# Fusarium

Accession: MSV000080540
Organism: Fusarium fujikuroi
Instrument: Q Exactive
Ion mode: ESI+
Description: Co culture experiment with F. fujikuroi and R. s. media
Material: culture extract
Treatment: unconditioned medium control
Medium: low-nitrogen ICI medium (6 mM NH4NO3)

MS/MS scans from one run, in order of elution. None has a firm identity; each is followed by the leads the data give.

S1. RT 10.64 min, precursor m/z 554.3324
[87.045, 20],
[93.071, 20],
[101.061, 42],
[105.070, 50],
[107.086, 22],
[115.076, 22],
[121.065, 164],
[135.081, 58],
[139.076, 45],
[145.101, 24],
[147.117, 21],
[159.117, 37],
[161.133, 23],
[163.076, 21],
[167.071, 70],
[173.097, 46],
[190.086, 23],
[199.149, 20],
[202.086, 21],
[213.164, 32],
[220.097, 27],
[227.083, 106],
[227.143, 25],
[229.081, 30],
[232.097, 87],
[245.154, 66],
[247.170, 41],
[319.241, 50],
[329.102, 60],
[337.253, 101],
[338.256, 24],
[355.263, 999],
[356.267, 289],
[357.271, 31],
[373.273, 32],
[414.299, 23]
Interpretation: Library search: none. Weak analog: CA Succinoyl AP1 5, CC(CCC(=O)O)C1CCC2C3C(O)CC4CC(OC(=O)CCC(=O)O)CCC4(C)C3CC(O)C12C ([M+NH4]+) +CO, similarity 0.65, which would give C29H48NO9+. No formula scored well. Fragments with one fitting formula: 135.081 C9H11O+, 105.070 C8H9+.

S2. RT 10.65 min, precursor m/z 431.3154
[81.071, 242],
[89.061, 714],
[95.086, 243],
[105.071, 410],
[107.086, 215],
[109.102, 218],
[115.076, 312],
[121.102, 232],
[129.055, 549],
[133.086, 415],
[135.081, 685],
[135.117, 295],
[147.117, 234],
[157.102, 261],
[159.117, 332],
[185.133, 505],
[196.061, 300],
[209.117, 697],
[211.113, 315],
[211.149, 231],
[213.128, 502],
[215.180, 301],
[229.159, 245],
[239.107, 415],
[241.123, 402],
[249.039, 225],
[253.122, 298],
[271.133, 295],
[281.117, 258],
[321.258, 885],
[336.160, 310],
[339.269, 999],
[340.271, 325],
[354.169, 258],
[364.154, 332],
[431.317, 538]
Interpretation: Ion C27H43O4+, likely [M+H]+ of C27H42O4; structure open. Confidence 0.77.
Peak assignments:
  81.071 = C6H9+
  95.086 = C7H11+
  105.071 = C8H9+
  107.086 = C8H11+
  109.102 = C8H13+
  115.076 = C6H11O2+
  121.102 = C9H13+
  129.055 = C6H9O3+
  135.081 = C9H11O+
  135.117 = C10H15+
  147.117 = C11H15+
  157.102 = C12H13+
  159.117 = C12H15+
  185.133 = C14H17+
  209.117 = C12H17O3+
  211.113 = C15H15O+
  211.149 = C16H19+
  213.128 = C15H17O+
  215.180 = C16H23+
  229.159 = C16H21O+
  321.258 = C24H33+
  339.269 = C24H35O+ loss of C3H8O3
  431.317 = C27H43O4+ precursor
Structure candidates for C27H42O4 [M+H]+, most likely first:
  COC(=O)CCC(C)C1CCC2C3CCC4CC(OC(C)=O)CCC4(C)C3C=CC12C 18%
  other 82%

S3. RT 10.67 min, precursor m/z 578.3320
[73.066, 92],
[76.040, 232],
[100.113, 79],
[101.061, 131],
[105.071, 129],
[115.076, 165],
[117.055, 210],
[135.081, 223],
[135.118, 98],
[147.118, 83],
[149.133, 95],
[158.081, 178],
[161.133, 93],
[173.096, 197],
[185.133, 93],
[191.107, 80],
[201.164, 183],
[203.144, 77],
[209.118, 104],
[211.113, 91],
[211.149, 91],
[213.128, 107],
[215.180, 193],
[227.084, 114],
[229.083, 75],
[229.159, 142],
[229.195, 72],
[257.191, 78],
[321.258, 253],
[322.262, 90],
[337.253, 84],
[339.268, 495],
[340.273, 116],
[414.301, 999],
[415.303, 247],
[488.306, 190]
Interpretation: Ion C31H48NO9+, likely [M+H]+ of C31H47NO9; structure open. Class: Steroids and steroid derivatives. Confidence 0.80.
Peak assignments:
  73.066 = C4H9O+
  76.040 = C2H6NO2+
  100.113 = C6H14N+
  101.061 = C5H9O2+
  105.071 = C8H9+
  115.076 = C6H11O2+
  117.055 = C5H9O3+
  135.081 = C9H11O+
  135.118 = C10H15+
  147.118 = C11H15+
  149.133 = C11H17+
  158.081 = C7H12NO3+
  161.133 = C12H17+
  173.096 = C12H13O+
  185.133 = C14H17+
  191.107 = C12H15O2+
  201.164 = C15H21+
  203.144 = C14H19O+
  209.118 = C12H17O3+
  211.113 = C15H15O+
  211.149 = C16H19+
  213.128 = C15H17O+
  215.180 = C16H23+
  229.159 = C16H21O+
  229.195 = C17H25+
  257.191 = C18H25O+
  321.258 = C24H33+
  337.253 = C24H33O+
  339.268 = C24H35O+
  414.301 = C26H40NO3+

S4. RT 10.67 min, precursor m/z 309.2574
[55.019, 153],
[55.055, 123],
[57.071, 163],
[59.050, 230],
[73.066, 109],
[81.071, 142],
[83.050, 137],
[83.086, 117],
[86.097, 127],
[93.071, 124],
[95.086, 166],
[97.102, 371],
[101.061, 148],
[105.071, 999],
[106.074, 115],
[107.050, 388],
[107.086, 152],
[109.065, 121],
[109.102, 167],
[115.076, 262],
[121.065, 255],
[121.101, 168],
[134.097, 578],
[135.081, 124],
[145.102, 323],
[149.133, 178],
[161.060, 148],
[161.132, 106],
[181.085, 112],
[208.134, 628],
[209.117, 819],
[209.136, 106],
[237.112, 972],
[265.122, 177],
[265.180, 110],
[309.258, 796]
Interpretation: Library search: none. No formula scored well. Fragments with one fitting formula: 161.132 C12H17+, 149.133 C11H17+, 145.102 C11H13+, 121.101 C9H13+, 109.102 C8H13+, 107.086 C8H11+, 107.050 C7H7O+, 105.071 C8H9+, 101.061 C5H9O2+, 97.102 C7H13+, 95.086 C7H11+, 93.071 C7H9+, 86.097 C5H12N+, 83.086 C6H11+, 83.050 C5H7O+, 81.071 C6H9+, 73.066 C4H9O+, 57.071 C4H9+, 55.055 C4H7+, 55.019 C3H3O+.

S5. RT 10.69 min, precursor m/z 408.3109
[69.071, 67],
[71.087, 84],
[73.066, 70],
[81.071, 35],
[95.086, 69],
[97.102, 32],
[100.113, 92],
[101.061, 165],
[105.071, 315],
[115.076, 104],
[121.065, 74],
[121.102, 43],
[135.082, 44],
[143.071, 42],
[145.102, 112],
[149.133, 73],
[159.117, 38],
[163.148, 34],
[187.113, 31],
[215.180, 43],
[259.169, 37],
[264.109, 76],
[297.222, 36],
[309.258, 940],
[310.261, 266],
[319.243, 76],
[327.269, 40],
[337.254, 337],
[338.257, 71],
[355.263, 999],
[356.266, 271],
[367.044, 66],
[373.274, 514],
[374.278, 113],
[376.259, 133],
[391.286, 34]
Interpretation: [M+NH4]+ of C24H38O4; best candidate, uncertain: 12-Ketolithocholic acid, CC(CCC(=O)O)C1CCC2C3CCC4CC(O)CCC4(C)C3CC(=O)C12C. Class: Steroids and steroid derivatives. Confidence 0.55.
Peak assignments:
  71.087 = C5H11+
  73.066 = C4H9O+
  95.086 = C7H11+
  101.061 = C5H9O2+
  105.071 = C8H9+
  115.076 = C6H11O2+
  121.065 = C8H9O+
  121.102 = C9H13+
  143.071 = C7H11O3+
  145.102 = C11H13+
  149.133 = C11H17+
  215.180 = C16H23+
  309.258 = C23H33+ loss of CH9NO4
  319.243 = C24H31+ loss of H11NO4
  337.254 = C24H33O+ loss of H9NO3
  355.263 = C24H35O2+ loss of 2 H2O + NH3
  373.274 = C24H37O3+ loss of H2O + NH3
Structure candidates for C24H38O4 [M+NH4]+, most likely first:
  12-Ketolithocholic acid, CC(CCC(=O)O)C1CCC2C3CCC4CC(O)CCC4(C)C3CC(=O)C12C 55%
  7beta-Hydroxy-12-oxo-5beta-cholan-24-oic Acid, CC(CCC(=O)O)C1CCC2C3C(O)CC4CCCCC4(C)C3CC(=O)C12C 7%
  3a,7k-chenodeoxy-cholic-acid, CC(CCC(=O)O)C1CCC2C3C(=O)CC4CC(O)CCC4(C)C3CCC12C 6%
  other 32%

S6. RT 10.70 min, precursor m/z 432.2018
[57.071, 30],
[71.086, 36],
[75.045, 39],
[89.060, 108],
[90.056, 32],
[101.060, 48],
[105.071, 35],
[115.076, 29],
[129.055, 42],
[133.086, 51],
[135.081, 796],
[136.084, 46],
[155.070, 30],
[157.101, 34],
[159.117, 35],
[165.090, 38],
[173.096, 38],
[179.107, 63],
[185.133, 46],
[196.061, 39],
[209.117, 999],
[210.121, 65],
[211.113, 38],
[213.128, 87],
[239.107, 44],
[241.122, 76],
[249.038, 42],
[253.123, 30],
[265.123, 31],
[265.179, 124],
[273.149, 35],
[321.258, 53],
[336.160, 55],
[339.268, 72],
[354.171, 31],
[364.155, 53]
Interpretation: Best ion formula, uncertain: C23H30NO7+. This ion alone may not settle the call. Confidence 0.83.
Peak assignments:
  89.060 = C4H9O2+
  101.060 = C5H9O2+
  129.055 = C6H9O3+
  133.086 = C6H13O3+
  135.081 = C9H11O+
  179.107 = C11H15O2+
  185.133 = C14H17+
  209.117 = C12H17O3+
  213.128 = C15H17O+
  239.107 = C16H15O2+
  241.122 = C16H17O2+
  265.179 = C16H25O3+
  336.160 = C21H22NO3+ loss of C2H8O4
  364.155 = C22H22NO4+ loss of CH8O3

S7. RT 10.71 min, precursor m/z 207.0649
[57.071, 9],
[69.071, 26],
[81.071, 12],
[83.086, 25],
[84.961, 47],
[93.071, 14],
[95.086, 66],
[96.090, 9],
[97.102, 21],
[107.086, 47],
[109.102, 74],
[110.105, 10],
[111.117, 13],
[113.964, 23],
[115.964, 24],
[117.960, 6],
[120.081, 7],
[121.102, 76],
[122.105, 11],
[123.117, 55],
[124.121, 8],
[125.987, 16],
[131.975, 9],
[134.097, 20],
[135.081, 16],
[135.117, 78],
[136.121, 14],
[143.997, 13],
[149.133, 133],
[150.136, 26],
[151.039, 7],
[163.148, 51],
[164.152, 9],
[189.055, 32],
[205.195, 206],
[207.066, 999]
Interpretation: Best ion formula, uncertain: C11H11O4+. The call may need more than this one scan.

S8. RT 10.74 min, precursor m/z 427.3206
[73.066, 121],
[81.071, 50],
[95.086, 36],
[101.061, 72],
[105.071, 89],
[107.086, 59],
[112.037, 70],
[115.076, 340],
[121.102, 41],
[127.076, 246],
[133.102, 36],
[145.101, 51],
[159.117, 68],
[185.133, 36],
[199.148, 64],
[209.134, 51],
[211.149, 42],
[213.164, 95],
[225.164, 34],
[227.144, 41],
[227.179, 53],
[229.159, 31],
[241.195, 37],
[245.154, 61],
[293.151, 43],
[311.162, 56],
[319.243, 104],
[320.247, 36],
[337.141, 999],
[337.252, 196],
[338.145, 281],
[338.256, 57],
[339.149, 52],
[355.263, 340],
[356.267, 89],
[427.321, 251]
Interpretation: Composition C28H43O3+; not identified further. This scan alone may not settle the call.

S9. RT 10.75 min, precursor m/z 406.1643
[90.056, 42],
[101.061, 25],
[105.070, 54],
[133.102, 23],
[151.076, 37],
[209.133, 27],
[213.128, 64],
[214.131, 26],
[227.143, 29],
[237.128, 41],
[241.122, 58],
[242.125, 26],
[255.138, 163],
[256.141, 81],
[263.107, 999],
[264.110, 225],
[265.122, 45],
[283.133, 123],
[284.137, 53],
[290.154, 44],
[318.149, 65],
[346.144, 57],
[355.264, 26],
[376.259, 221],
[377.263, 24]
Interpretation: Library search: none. Formula candidates: C16H28N3O7S+, score 0.13. Fragments with one fitting formula: 105.070 C8H9+.

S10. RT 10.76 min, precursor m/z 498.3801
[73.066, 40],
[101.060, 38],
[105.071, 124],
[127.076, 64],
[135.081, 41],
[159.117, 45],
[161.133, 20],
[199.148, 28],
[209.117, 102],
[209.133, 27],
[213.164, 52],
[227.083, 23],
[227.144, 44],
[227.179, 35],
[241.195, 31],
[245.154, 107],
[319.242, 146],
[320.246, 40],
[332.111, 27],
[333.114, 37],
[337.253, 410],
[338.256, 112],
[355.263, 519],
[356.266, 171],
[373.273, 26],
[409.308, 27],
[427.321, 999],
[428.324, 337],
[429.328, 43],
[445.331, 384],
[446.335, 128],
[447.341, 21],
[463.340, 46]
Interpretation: [M+NH4]+ of C28H48O6; probably CCC(O)COC(=O)CCC(C)C1CCC2C3C(O)CC4CC(O)CCC4(C)C3CC(O)C12C or a near isomer.

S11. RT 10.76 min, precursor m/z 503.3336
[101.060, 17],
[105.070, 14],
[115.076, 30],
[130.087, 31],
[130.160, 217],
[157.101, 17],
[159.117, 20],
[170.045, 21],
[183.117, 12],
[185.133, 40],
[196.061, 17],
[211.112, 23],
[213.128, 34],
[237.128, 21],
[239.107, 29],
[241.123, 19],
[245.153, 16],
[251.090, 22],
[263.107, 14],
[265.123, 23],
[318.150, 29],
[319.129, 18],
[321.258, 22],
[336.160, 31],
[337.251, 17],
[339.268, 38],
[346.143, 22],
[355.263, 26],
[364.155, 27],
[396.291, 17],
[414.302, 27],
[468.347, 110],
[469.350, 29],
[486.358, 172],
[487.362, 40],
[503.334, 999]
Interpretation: Composition C28H48NaO6+; not identified further. This ion alone may not settle the call.

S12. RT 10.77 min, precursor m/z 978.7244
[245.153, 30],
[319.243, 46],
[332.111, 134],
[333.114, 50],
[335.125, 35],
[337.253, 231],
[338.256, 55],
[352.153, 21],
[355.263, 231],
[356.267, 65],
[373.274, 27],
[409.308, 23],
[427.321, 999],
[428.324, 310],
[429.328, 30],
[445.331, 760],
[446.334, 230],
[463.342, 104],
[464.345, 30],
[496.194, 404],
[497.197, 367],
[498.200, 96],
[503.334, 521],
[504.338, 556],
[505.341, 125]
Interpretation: [2M+NH4]+ of C28H48O6; probably CCC(O)COC(=O)CCC(C)C1CCC2C3C(O)CC4CC(O)CCC4(C)C3CC(O)C12C or a near isomer. Class: Steroids and steroid derivatives. This ion alone may not settle the call. Confidence 0.77.
Peak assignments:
  319.243 = C24H31+
  332.111 = C14H20O9+•
  337.253 = C24H33O+
  355.263 = C24H35O2+
  427.321 = C28H43O3+
  445.331 = C28H45O4+
  463.342 = C28H47O5+
  503.334 = C37H43O+
  504.338 = C37H44O+•

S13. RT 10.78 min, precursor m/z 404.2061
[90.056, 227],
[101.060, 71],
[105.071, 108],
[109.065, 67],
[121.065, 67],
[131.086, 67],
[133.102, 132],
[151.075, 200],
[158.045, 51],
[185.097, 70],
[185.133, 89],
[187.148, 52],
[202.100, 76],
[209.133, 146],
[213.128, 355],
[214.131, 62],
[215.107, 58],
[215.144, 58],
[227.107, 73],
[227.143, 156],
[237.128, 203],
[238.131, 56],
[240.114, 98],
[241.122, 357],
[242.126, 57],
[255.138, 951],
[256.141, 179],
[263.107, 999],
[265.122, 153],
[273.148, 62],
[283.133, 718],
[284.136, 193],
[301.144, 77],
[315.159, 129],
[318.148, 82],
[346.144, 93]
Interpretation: Ion C22H30NO6+, likely [M+H]+ of C22H29NO6; structure open. Confidence 0.86.
Peak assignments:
  90.056 = C3H8NO2+
  101.060 = C5H9O2+
  105.071 = C8H9+
  109.065 = C7H9O+
  121.065 = C8H9O+
  131.086 = C10H11+
  133.102 = C10H13+
  151.075 = C9H11O2+
  158.045 = C6H8NO4+
  185.097 = C13H13O+
  185.133 = C14H17+
  187.148 = C14H19+
  209.133 = C16H17+
  213.128 = C15H17O+
  215.107 = C14H15O2+
  215.144 = C15H19O+
  227.107 = C15H15O2+
  227.143 = C16H19O+
  237.128 = C17H17O+
  241.122 = C16H17O2+
  255.138 = C17H19O2+
  273.148 = C17H21O3+
  283.133 = C18H19O3+
  301.144 = C18H21O4+
  315.159 = C19H23O4+ loss of C3H7NO2

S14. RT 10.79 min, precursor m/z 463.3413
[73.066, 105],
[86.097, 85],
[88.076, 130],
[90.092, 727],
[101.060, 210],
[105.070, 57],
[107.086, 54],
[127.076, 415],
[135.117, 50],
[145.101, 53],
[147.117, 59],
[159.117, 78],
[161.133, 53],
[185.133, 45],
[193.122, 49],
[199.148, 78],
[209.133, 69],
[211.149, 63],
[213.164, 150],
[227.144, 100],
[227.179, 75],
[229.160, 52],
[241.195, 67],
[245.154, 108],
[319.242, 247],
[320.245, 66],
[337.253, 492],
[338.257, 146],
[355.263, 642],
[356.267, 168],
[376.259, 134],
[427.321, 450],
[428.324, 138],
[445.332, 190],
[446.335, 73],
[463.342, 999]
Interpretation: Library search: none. No formula scored well. Neutral losses: H2O to 445.332, 2 H2O to 427.321. Fragments with one fitting formula: 161.133 C12H17+, 159.117 C12H15+, 147.117 C11H15+, 145.101 C11H13+, 135.117 C10H15+, 107.086 C8H11+, 105.070 C8H9+, 101.060 C5H9O2+, 90.092 C4H12NO+, 88.076 C4H10NO+, 86.097 C5H12N+, 73.066 C4H9O+.

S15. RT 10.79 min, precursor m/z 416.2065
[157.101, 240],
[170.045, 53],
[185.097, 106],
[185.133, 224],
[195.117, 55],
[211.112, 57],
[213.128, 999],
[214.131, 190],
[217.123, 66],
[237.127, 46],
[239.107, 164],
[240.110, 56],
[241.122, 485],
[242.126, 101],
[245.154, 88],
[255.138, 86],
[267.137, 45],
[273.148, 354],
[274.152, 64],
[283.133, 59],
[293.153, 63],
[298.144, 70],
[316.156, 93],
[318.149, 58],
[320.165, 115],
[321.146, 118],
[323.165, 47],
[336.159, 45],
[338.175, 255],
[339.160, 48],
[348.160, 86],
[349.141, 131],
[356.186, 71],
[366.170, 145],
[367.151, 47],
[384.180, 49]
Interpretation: Tentatively CC=C(C=C(C)C=C(C)C=CC=C(C)C(=O)C1C(=O)NC2(O)CCOC12)C(=O)OC or a related isomer (C23H29NO6, [M+H]+). Class: Prenol lipids. Confidence 0.51.
Peak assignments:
  157.101 = C12H13+
  170.045 = C7H8NO4+
  185.097 = C13H13O+
  185.133 = C14H17+
  195.117 = C15H15+
  211.112 = C15H15O+
  213.128 = C15H17O+
  217.123 = C14H17O2+
  237.127 = C17H17O+
  239.107 = C16H15O2+
  241.122 = C16H17O2+
  245.154 = C16H21O2+
  255.138 = C17H19O2+
  267.137 = C18H19O2+
  273.148 = C17H21O3+
  283.133 = C18H19O3+
  293.153 = C20H21O2+
  298.144 = C18H20NO3+
  316.156 = C18H22NO4+
  318.149 = C21H20NO2+ loss of C2H10O4
  320.165 = C21H22NO2+ loss of C2H8O4
  323.165 = C21H23O3+ loss of C2H7NO3
  336.159 = C21H22NO3+ loss of C2H8O3
  338.175 = C21H24NO3+ loss of C2H6O3
  339.160 = C21H23O4+ loss of C2H7NO2
  348.160 = C22H22NO3+ loss of CH8O3
  356.186 = C21H26NO4+ loss of C2H4O2
  366.170 = C22H24NO4+ loss of CH6O2
  384.180 = C22H26NO5+ loss of CH4O
Structure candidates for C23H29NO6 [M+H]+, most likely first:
  CC=C(C=C(C)C=C(C)C=CC=C(C)C(=O)C1C(=O)NC2(O)CCOC12)C(=O)OC 26%
  other 74%

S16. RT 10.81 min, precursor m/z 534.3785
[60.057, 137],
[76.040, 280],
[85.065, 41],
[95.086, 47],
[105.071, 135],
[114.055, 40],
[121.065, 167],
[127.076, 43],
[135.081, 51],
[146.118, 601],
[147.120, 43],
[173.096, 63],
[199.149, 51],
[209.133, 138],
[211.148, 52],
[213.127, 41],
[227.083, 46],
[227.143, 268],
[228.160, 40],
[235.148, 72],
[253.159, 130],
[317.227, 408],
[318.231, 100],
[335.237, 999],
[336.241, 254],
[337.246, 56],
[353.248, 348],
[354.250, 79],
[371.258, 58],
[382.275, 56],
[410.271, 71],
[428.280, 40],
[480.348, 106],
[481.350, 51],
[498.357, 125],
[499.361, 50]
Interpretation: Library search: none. No formula scored well. Neutral losses: 3 H2O to 480.348. Fragments with one fitting formula: 105.071 C8H9+, 76.040 C2H6NO2+.
